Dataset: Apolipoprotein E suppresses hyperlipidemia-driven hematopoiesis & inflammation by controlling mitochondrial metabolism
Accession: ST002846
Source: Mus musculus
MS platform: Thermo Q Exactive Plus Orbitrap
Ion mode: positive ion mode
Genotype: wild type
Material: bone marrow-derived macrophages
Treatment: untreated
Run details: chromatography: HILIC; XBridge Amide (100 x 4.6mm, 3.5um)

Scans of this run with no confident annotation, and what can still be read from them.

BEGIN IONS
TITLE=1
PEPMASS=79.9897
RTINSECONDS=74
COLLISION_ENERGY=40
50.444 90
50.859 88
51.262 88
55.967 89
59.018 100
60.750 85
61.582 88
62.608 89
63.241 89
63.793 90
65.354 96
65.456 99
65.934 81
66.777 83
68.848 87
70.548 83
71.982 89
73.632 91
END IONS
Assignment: Reads as inorganic or metal-containing ion. Estimated probability 0.65.

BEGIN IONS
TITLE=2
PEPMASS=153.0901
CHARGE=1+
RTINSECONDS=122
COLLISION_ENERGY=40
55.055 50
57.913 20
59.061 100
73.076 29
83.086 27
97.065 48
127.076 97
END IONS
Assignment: Low-mass fragments fit 83.086 C6H11+, 73.076 C3H9N2+, 59.061 C2H7N2+, 55.055 C4H7+. The spectrum may be mixed.

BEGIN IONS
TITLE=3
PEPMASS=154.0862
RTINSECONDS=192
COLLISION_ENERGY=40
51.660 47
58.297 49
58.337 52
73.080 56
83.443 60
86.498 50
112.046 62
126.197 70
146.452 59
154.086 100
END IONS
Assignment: The ion is C8H12NO2+. A better scan would help confirm this. Some main peaks are unassigned, so the spectrum may be mixed.

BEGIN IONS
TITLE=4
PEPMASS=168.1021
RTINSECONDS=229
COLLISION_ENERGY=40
63.925 29
89.060 38
110.060 47 C6H8NO+ (C3H6O lost)
123.081 100 C8H11O+ (CH3NO lost)
END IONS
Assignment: Ion C9H14NO2+, likely [M+H]+ of C9H13NO2; structure open. Estimated probability 0.72.
Possible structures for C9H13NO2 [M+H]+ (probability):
Azaspirodecanedione, O=C1CC2(CCCC2)CC(=O)N1: 9%
CC(=O)CC1C=CCC(CO)=N1 (in silico): 7%
something else: 84%

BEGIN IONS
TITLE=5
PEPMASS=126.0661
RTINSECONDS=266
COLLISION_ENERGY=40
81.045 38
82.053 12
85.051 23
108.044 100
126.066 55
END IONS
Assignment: Best ion formula, uncertain: C5H8N3O+. This spectrum alone may not be enough to confirm it. The spectrum may be mixed.

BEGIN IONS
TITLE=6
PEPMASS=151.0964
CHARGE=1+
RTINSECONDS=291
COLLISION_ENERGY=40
85.911 4
89.060 100 C4H9O2+ (C2H6O2 lost)
129.156 4
130.930 4
END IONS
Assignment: Ion C6H15O4+, likely [M+H]+ of C6H14O4; structure open. Estimated probability 0.78.
Possible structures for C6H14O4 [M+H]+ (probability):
Triethylene glycol, OCCOCCOCCO: 41%
something else: 59%

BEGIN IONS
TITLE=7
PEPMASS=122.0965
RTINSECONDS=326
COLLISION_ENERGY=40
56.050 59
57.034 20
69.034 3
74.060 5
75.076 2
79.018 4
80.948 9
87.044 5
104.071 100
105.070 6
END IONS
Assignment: The ion is C8H12N+. The spectrum may be mixed.

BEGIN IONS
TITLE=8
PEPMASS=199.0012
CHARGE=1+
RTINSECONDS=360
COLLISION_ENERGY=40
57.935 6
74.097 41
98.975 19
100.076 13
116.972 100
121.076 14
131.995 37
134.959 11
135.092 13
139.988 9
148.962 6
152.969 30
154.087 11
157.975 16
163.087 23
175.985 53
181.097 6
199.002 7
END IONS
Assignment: Reads as inorganic or metal-containing ion. Estimated probability 0.80.

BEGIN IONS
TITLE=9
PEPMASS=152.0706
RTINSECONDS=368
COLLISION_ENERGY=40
56.206 10
60.287 10
63.884 10
67.670 11
98.190 14
125.441 13
134.060 100 C8H8NO+ (H2O lost)
152.071 28 C8H10NO2+ precursor
END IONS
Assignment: Ion C8H10NO2+, likely [M+H]+ of C8H9NO2; structure open. A better scan would help confirm this. Estimated probability 0.73.
Possible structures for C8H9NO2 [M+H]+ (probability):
2-Amino-3-methylbenzoic acid, Cc1cccc(C(=O)O)c1N: 13%
N-Methylanthranilic Acid, CNc1ccccc1C(=O)O: 4%
something else: 83%

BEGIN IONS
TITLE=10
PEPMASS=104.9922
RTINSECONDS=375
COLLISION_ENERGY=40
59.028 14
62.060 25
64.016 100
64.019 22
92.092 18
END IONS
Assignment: Not annotated. The spectrum may be mixed.

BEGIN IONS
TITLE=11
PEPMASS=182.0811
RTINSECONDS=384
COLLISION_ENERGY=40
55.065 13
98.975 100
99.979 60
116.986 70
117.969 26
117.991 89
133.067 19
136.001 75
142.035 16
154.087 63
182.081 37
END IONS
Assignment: Best ion formula, uncertain: C9H12NO3+. A better scan would help confirm this. Some main peaks are unassigned, so the spectrum may be mixed. The spectrum may be mixed.

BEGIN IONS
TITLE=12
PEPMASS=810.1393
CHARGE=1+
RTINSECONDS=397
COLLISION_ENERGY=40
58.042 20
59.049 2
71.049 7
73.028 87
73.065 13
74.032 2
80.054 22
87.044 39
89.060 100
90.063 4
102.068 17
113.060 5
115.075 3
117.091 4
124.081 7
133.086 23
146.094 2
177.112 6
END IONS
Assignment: Low-mass fragments fit 89.060 C4H9O2+, 87.044 C4H7O2+, 73.028 C3H5O2+. Possible markers: 89.060 (polyethylene glycol unit). The spectrum may be mixed.

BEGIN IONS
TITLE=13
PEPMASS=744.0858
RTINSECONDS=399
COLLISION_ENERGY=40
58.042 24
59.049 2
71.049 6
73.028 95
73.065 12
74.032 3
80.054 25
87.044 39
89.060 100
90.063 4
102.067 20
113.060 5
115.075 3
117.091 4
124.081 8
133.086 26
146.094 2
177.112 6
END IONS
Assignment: Low-mass fragments fit 89.060 C4H9O2+, 87.044 C4H7O2+, 73.028 C3H5O2+. Possible markers: 89.060 (polyethylene glycol unit). Formula candidates: C35H22NO18+ (84% of fragment height); C28H26NO23+ (84% of fragment height). The spectrum may be mixed.

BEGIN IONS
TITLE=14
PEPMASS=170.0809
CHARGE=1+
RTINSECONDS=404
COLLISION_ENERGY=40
111.092 3
124.076 3
134.060 38 C8H8NO+ (2 H2O lost)
152.071 100 C8H10NO2+ (H2O lost)
170.081 8 C8H12NO3+ precursor
END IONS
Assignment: Likely pyridoxine, Cc1ncc(CO)c(CO)c1O or a close isomer (C8H11NO3, [M+H]+). Class: Pyridines and derivatives. Estimated probability 0.85.
Possible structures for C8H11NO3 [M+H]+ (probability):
pyridoxine, Cc1ncc(CO)c(CO)c1O: 46%
something else: 54%

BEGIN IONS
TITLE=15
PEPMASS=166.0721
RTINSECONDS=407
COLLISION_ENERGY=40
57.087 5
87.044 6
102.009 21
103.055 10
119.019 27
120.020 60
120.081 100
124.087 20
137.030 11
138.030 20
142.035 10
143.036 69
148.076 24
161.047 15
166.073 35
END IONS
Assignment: Low-mass fragments fit 120.081 C8H10N+, 87.044 C4H7O2+. Possible markers: 120.081 (phenylalanine immonium). The spectrum may be mixed.

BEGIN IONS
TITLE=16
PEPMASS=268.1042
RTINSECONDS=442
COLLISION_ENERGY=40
89.060 20 C4H9O2+ (C6H5N5O2 lost)
136.062 100 C5H6N5+ (C5H8O4 lost)
152.057 90 C5H6N5O+ (C5H8O3 lost)
152.903 13
164.889 13
227.085 14
END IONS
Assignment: Likely Adenosine, Nc1ncnc2c1ncn2C1OC(CO)C(O)C1O or a close isomer (C10H13N5O4, [M+H]+). Estimated probability 0.81.
Possible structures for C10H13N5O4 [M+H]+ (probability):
Adenosine, Nc1ncnc2c1ncn2C1OC(CO)C(O)C1O: 40%
something else: 60%

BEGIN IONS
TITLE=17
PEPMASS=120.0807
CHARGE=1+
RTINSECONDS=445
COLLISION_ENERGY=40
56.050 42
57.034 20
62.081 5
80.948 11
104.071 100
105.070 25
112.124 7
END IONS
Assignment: The ion is C8H10N+. Possibly formed in the source. Some main peaks are unassigned, so the spectrum may be mixed.

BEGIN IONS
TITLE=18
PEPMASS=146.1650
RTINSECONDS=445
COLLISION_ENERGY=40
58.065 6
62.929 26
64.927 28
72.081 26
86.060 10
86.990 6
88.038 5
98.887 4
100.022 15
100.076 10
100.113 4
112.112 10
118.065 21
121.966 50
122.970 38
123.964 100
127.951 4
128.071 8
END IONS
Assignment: The ion is C7H20N3+. Some main peaks are unassigned, so the spectrum may be mixed. The spectrum may be mixed.

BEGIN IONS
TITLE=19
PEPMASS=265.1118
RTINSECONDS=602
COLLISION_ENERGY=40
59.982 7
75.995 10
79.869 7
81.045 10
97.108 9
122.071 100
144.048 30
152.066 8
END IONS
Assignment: Formula candidates: C12H17N4OS+ (75% of fragment height). Under C12H17N4OS+: main product ions: 144.048 C6H10NOS+, 122.071 C6H8N3+, 81.045 C4H5N2+.

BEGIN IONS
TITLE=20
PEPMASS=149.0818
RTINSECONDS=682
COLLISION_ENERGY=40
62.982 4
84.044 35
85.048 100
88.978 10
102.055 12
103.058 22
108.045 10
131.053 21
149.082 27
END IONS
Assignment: Low-mass fragments fit 84.044 C4H6NO+. Possible markers: 84.044 (glutamate or glutamine fragment).

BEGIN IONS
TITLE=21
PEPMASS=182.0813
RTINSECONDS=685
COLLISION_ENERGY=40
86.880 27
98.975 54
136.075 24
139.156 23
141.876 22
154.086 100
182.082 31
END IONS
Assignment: The ion is C9H12NO3+.

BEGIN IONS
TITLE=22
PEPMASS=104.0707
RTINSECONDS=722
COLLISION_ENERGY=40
53.004 6
53.084 5
56.050 8 C3H6N+ (CH4O2 lost)
58.065 100 C3H8N+ (CH2O2 lost)
60.081 44 C3H10N+ (CO2 lost)
62.060 8 C2H8NO+ (C2H2O lost)
62.982 54
68.049 7 C4H6N+ (2 H2O lost)
69.034 21 C4H5O+ (H2O + NH3 lost)
77.920 5
86.060 40 C4H8NO+ (H2O lost)
87.044 68 C4H7O2+ (NH3 lost)
88.916 7
104.071 23 C4H10NO2+ precursor
END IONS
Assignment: Ion C4H10NO2+, likely [M+H]+ of C4H9NO2; structure open. Estimated probability 0.86.

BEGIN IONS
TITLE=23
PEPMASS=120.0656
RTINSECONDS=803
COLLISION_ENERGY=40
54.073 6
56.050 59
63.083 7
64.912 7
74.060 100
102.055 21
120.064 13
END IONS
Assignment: Mass differences fit CH2O2 to 74.060, CH2O2 + H2O to 56.050. Formula candidates: C4H10NO3+ (74% of fragment height). If right, neutral C4H9NO3, [M+H]+. Under C4H10NO3+: main product ions: 102.055 C4H8NO2+, 74.060 C3H8NO+, 56.050 C3H6N+. The spectrum may be mixed.

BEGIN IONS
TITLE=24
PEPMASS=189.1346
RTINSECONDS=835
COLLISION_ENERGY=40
69.024 10
69.033 20 C4H5O+ (C3H12N4O lost)
70.065 69 C4H8N+ (C3H9N3O2 lost)
73.947 14
74.071 39
83.029 13
84.081 16 C5H10N+ (C2H7N3O2 lost)
115.087 14 C5H11N2O+ (C2H6N2O lost)
116.071 42 C5H10NO2+ (C2H7N3 lost)
130.086 20 C6H12NO2+ (CH5N3 lost)
144.113 29 C6H14N3O+ (CH3NO lost)
165.021 23
171.059 100
172.108 18 C7H14N3O2+ (NH3 lost)
189.135 31 C7H17N4O2+ precursor
END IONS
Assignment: Ion C7H17N4O2+, likely [M+H]+ of C7H16N4O2; structure open. Class: Carboxylic acids and derivatives. Estimated probability 0.98.
Possible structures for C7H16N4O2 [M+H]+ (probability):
Targinine, CNC(=N)NCCCC(N)C(=O)O: 37%
N(5)-methyl-arginine, CN(CCCC(N)C(=O)O)C(=N)N: 6%
something else: 57%

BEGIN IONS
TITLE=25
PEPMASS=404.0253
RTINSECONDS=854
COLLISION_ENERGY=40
57.034 3
61.029 2
69.034 19 C4H5O+
81.033 2
83.049 6 C5H7O+
85.029 5 C4H5O2+
93.070 14 C7H9+
97.028 5 C5H5O2+
105.070 100 C8H9+
111.044 5 C6H7O2+
112.051 64 C4H6N3O+ (piece *n1ccc(=N)nc1O)
119.049 3
121.065 52 C8H9O+
129.055 7 C6H9O3+
147.065 3
END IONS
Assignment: [M+H]+ of C9H15N3O11P2, probably Cytidine 5'-diphosphate, N=c1ccn(C2OC(COP(=O)(O)OP(=O)(O)O)C(O)C2O)c(O)n1. Class: Pyrimidine nucleotides. Estimated probability 0.72. The spectrum may be mixed.
Possible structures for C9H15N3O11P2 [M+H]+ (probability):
Cytidine 5'-diphosphate, N=c1ccn(C2OC(COP(=O)(O)OP(=O)(O)O)C(O)C2O)c(O)n1: 72%
O=c1nccc(NC2OC(COP(=O)(O)OP(=O)(O)O)C(O)C2O)[nH]1: 5%
Nc1ccn(C2OC(C(O)P(=O)(O)O)C(O)(P(=O)(O)O)C2O)c(=O)n1: 5%
Nc1ccn(C2(P(=O)(O)O)OC(CO)C(O)C2(O)P(=O)(O)O)c(=O)n1: 5%
Nc1ccn(C2OC(CO)C(O)(P(=O)(O)O)C2(O)P(=O)(O)O)c(=O)n1: 3%
something else: 10%

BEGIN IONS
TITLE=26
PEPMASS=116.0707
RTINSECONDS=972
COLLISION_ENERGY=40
58.065 5 C3H8N+ (C2H2O2 lost)
70.065 100 C4H8N+ (CH2O2 lost)
116.071 29 C5H10NO2+ precursor
END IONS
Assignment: Tentatively Proline, O=C(O)C1CCCN1 (C5H9NO2, [M+H]+). Class: Carboxylic acids and derivatives. Estimated probability 0.52.
Possible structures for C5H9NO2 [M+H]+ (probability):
Proline, O=C(O)C1CCCN1: 52%
something else: 48%
